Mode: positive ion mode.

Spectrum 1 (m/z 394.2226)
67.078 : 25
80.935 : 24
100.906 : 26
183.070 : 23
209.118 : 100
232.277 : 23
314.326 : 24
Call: Best ion formula, uncertain: C21H32NO6+. A better scan would help confirm this. It comes off at 12.7 min. CE 23.

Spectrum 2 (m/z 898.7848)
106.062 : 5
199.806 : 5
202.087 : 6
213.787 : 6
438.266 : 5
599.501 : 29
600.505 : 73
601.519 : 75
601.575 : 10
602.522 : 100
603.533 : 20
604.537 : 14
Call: Ion formula C57H104NO6+; adduct and structure open. It comes off at 12.7 min. CE 23.

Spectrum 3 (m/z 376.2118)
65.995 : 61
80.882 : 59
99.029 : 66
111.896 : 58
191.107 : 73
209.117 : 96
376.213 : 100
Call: [M+NH4]+ of C21H26O5; best candidate, uncertain: Bisphenol A (2,3-dihydroxypropyl) glycidyl ether, CC(C)(c1ccc(OCC(O)CO)cc1)c1ccc(OCC2CO2)cc1. Estimated probability 0.57. It comes off at 12.7 min. CE 23.
Structure candidates for C21H26O5 [M+NH4]+, most likely first: Bisphenol A (2,3-dihydroxypropyl) glycidyl ether, CC(C)(c1ccc(OCC(O)CO)cc1)c1ccc(OCC2CO2)cc1, p=0.57 | not listed, p=0.43
Fragment ions: 376.213 = precursor | 209.117 = C12H17O3+ loss of C9H13NO2 | 191.107 = C12H15O2+ loss of C9H15NO3

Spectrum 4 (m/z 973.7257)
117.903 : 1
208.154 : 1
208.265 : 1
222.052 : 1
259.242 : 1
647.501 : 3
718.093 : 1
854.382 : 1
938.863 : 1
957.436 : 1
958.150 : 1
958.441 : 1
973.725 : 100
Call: Ion formula C63H98NaO6+; adduct and structure open. Another ion of the same compound would help confirm this. It comes off at 12.7 min. CE 23.

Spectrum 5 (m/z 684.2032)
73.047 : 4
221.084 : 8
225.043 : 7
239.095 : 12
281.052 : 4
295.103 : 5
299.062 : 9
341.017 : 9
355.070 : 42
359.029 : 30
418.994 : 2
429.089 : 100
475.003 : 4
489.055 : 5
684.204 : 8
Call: Likely siloxane background ion. Estimated probability 0.95. It comes off at 12.7 min. CE 23.

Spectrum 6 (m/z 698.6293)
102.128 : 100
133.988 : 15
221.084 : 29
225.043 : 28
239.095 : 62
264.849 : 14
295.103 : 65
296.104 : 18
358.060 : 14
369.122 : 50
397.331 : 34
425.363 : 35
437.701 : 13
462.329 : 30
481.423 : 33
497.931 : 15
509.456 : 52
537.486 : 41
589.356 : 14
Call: Ion formula C42H84NO6+; adduct and structure open. It comes off at 12.7 min. CE 23.

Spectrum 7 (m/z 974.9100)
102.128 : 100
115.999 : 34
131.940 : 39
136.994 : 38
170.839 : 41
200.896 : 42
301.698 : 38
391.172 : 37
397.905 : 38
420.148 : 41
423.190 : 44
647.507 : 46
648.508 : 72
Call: Best ion formula, uncertain: C62H120NO6+. A better scan would help confirm this. It comes off at 12.7 min. CE 23.

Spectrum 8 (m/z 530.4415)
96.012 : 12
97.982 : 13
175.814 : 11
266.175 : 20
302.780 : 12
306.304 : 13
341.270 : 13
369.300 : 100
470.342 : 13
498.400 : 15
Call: Best ion formula, uncertain: C30H60NO6+. It comes off at 12.7 min. CE 23.
Fragment ions: 369.300 = C22H41O4+ loss of C8H19NO2 | 266.175 = C15H24NO3+

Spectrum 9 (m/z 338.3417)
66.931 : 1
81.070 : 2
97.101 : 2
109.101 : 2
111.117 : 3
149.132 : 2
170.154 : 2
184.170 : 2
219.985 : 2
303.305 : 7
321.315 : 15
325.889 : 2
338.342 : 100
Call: Likely the lipid FA 22:1 amide (C22H43NO, [M+H]+). Estimated probability 0.73. It comes off at 12.7 min. CE 23.
Fragment ions: 338.342 = precursor | 321.315 = C22H41O+ loss of NH3 | 303.305 = C22H39+ loss of H2O + NH3 | 184.170 = C11H22NO+ loss of C11H22 | 170.154 = C10H20NO+ loss of C12H24 | 149.132 = C11H17+ loss of C11H27NO | 111.117 = C8H15+ | 109.101 = C8H13+ | 97.101 = C7H13+ | 81.070 = C6H9+

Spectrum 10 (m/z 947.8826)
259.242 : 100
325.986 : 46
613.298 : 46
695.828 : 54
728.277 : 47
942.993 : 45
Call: Best ion formula, uncertain: C60H116NO6+. The selected precursor is its M+1 isotope peak. It comes off at 12.7 min. CE 23.

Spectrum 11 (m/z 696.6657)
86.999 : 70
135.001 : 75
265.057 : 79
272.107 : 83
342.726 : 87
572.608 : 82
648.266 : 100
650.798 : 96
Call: Best ion formula, uncertain: C47H86NO2+. Another ion of the same compound would help confirm this. Some main peaks are unassigned, so the spectrum may be mixed. It comes off at 12.7 min. CE 23.

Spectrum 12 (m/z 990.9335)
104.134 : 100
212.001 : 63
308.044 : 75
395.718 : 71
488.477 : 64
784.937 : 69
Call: Best ion formula, uncertain: C63H122NO6+. The selected precursor is its M+2 isotope peak. It comes off at 12.7 min. CE 23.

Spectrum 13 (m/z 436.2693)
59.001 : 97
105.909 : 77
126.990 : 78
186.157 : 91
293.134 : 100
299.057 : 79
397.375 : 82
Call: Best ion formula, uncertain: C24H38NO6+. Another ion of the same compound would help confirm this. Some main peaks are unassigned, so the spectrum may be mixed. It comes off at 12.7 min. CE 23.

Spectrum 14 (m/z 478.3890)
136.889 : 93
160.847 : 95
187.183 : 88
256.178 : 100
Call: Best ion formula, uncertain: C29H52NO4+. A better scan would help confirm this. Some main peaks are unassigned, so the spectrum may be mixed. The spectrum may be mixed. It comes off at 12.7 min. CE 23.

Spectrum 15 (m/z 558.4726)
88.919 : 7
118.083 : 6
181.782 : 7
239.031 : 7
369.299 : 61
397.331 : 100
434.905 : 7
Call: Best ion formula, uncertain: C32H64NO6+. It comes off at 12.8 min. CE 23.
Fragment ions: 397.331 = C24H45O4+ loss of C8H19NO2 | 369.299 = C22H41O4+ loss of C10H23NO2

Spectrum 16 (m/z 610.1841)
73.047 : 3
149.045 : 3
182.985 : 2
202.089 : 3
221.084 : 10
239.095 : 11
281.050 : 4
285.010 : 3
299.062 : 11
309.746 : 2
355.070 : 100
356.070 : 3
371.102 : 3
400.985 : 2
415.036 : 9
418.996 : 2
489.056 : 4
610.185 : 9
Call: Likely siloxane background ion. Estimated probability 0.95. It comes off at 12.8 min. CE 23.

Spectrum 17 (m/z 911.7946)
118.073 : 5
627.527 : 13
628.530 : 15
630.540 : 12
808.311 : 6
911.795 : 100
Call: Best ion formula, uncertain: C57H106NaO6+. The selected precursor is its M+2 isotope peak. It comes off at 12.8 min. CE 23.

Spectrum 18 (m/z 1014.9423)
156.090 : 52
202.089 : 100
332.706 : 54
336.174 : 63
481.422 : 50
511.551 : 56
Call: Best ion formula, uncertain: C65H124NO6+. Some main peaks are unassigned, so the spectrum may be mixed. It comes off at 12.8 min. CE 23.

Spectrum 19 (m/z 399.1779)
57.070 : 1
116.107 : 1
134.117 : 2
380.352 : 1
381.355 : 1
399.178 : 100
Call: Best ion formula, uncertain: C21H28NaO6+. Another ion of the same compound would help confirm this. It comes off at 12.8 min. CE 23.

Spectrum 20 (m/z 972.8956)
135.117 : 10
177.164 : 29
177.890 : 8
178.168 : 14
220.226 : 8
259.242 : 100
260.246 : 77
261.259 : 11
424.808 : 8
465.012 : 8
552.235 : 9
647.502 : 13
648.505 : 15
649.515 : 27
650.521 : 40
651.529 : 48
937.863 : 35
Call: Best ion formula, uncertain: C62H118NO6+. It comes off at 12.8 min. CE 23.

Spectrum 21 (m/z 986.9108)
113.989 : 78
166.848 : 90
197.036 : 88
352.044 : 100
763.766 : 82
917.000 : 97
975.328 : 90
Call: Best ion formula, uncertain: C63H120NO6+. It comes off at 12.9 min. CE 23.

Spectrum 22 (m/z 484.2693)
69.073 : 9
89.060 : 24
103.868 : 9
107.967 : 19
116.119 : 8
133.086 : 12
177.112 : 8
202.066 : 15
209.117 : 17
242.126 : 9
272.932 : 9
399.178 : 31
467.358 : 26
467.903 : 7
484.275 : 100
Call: No confident formula. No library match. It comes off at 12.9 min. CE 23.

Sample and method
Organism or sample type: Homo sapiens
Instrument: Thermo Orbitrap Exploris 240
This injection: material: cultured fibroblast cells; strain: HFF-hTERT fibroblasts; treatment: HCMV infection (TB40/E-GFP); time: 72 hours post infection; sample source: Primary human fibroblast cells (HFF)
Data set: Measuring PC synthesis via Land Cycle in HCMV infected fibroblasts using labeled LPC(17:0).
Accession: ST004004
